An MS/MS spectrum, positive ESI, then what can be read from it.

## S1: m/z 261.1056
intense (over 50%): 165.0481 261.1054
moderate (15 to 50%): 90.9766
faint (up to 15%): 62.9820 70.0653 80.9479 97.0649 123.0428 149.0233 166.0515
Ranked ion formulas (unconfirmed): C14H17N2OS+ 0.18. Observed at 3.2 min.

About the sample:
Source: Mus sp.
Mass spectrometer: Q Exactive
Preparation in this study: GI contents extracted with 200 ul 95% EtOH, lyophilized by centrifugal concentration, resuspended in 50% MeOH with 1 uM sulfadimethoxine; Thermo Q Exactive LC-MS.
Material: small intestine lumen contents
Study: Mice GI lumen contents
Accession: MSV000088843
